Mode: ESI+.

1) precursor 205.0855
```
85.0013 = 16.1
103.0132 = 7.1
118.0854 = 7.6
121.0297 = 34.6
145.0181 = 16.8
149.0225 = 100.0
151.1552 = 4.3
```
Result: Composition C12H13O3+; not identified further. A better scan would help confirm this. Eluted at 68 s.

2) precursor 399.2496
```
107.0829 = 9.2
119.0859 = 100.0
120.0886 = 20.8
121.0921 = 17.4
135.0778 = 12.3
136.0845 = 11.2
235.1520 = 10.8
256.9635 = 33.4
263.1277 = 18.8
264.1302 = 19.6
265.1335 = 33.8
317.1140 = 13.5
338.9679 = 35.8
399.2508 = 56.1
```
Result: Tentative composition C18H40O7P+. A better scan would help confirm this. Eluted at 66 s.

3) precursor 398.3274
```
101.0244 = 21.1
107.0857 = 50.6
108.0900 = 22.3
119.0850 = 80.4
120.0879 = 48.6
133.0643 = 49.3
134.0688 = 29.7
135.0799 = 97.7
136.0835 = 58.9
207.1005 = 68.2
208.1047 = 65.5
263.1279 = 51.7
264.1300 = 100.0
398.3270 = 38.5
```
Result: Tentative composition C23H44NO4+. Eluted at 71 s.

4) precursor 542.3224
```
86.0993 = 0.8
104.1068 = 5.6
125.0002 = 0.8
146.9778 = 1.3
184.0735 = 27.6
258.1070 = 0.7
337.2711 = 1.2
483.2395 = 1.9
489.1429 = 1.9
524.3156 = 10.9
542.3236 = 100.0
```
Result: Tentative composition C28H49NO7P+. Likely class: Glycerophospholipids. Confidence 0.57. Eluted at 67 s.
Annotated peaks: m/z 104.1068 C5H14NO+; m/z 184.0735 C5H15NO4P+; m/z 524.3156 C28H47NO6P+; m/z 542.3236 C28H49NO7P+ (precursor)

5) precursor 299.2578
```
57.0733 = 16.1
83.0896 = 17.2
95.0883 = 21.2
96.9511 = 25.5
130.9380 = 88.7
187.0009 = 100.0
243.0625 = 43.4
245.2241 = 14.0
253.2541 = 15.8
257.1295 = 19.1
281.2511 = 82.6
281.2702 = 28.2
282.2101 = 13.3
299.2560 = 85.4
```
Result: Precursor loses CH2O2 to 253.2541. Eluted at 63 s.

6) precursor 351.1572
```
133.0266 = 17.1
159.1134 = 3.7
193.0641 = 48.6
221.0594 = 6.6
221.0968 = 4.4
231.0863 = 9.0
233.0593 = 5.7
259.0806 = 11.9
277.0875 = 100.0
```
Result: Ranked ion formulas (unconfirmed): C14H27N2O6S+, score 0.15. Eluted at 65 s.

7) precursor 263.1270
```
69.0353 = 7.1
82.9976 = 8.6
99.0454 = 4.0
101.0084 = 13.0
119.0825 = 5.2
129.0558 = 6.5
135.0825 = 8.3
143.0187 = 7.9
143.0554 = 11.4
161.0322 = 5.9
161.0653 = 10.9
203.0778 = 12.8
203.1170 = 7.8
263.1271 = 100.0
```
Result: Tentative composition C15H19O4+. A better scan would help confirm this. Eluted at 68 s.

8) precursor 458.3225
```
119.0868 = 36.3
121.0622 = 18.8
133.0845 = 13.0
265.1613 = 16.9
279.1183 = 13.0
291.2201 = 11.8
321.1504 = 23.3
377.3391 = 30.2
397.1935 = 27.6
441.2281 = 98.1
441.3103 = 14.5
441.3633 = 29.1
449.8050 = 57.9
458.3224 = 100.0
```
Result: No confident match or formula. Eluted at 71 s.

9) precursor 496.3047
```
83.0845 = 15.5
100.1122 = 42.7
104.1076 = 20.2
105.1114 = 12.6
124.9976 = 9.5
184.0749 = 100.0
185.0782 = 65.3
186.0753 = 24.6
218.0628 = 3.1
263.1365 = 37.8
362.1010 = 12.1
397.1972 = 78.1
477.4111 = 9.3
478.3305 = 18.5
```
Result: Fragments with one fitting formula: 104.1076 C5H14NO+, 100.1122 C6H14N+. Eluted at 72 s.

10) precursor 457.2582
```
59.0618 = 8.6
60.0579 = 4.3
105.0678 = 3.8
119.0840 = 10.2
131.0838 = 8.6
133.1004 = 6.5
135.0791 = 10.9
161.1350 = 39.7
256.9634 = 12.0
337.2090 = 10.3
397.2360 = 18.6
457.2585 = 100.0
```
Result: Composition C27H37O6+; not identified further. Another ion of the same compound would help confirm this. Eluted at 64 s.

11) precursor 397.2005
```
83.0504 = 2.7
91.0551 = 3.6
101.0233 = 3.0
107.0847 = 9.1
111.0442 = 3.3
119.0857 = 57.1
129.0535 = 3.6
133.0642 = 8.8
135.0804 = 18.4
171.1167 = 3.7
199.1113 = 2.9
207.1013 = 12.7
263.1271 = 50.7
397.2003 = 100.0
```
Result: Composition C24H29O5+; not identified further. Confidence 0.94. Eluted at 66 s.
Candidates for C24H30O6 [M+H-H2O]+, with the chance of each: Dimethyldibenzylidene sorbitol, Cc1ccc(C2OC3COC(c4ccc(C)c(C)c4)OC3C(C(O)CO)O2)cc1C: 0.21; Cc1ccc(C)c(C2OC3COC(c4cc(C)ccc4C)OC3C(C(O)CO)O2)c1: 0.04; none of these: 0.75
Annotated peaks: m/z 91.0551 C7H7+; m/z 101.0233 C4H5O3+; m/z 111.0442 C6H7O2+; m/z 119.0857 C9H11+; m/z 133.0642 C9H9O+; m/z 135.0804 C9H11O+; m/z 171.1167 C13H15+; m/z 199.1113 C14H15O+; m/z 207.1013 C12H15O3+; m/z 263.1271 C15H19O4+; m/z 397.2003 C24H29O5+ (precursor)

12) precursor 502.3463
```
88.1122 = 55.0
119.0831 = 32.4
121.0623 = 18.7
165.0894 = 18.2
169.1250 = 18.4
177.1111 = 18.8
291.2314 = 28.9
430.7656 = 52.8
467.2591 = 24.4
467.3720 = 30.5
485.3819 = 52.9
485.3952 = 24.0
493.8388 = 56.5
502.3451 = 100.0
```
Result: Fragments with one fitting formula: 88.1122 C5H14N+. Eluted at 69 s.

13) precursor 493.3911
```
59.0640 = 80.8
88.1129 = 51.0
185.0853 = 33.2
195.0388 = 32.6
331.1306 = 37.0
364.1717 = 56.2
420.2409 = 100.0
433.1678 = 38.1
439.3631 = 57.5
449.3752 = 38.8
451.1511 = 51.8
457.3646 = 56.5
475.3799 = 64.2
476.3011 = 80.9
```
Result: Precursor loses 3 H2O to 439.3631. Fragments with one fitting formula: 88.1129 C5H14N+. Eluted at 59 s.

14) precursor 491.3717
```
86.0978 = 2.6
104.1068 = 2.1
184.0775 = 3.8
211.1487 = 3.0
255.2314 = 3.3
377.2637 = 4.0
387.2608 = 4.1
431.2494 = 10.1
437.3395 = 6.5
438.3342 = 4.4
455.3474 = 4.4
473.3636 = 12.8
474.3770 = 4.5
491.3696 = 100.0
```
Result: Precursor loses H2O to 473.3636. Fragments with one fitting formula: 104.1068 C5H14NO+. Eluted at 72 s.

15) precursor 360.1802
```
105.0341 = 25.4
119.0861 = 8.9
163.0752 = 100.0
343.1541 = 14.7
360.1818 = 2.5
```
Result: [M+NH4]+ of C20H22O5; a weak lead is Di(propylene glycol) dibenzoate, CC(COCC(C)OC(=O)c1ccccc1)OC(=O)c1ccccc1 or something close to it. Confidence 0.58. Eluted at 61 s.
Candidates for C20H22O5 [M+NH4]+, with the chance of each: Di(propylene glycol) dibenzoate, CC(COCC(C)OC(=O)c1ccccc1)OC(=O)c1ccccc1: 0.40; 3-(3-benzoyloxypropoxy)propyl benzoate, O=C(OCCCOCCCOC(=O)c1ccccc1)c1ccccc1: 0.08; 2-(2-benzoyloxypropoxy)propyl benzoate, CC(COC(=O)c1ccccc1)OCC(C)OC(=O)c1ccccc1: 0.04; 2-(1-benzoyloxypropan-2-yloxy)propyl benzoate, CC(COC(=O)c1ccccc1)OC(C)COC(=O)c1ccccc1: 0.03; none of these: 0.45
Annotated peaks: m/z 105.0341 C7H5O+; m/z 119.0861 C9H11+; m/z 163.0752 C10H11O2+; m/z 343.1541 C20H23O5+; m/z 360.1818 C20H26NO5+ (precursor)

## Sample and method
Sample origin: Homo sapiens
Sample: time: visit 1; material: plasma; clinical group: metabolic syndrome
Study: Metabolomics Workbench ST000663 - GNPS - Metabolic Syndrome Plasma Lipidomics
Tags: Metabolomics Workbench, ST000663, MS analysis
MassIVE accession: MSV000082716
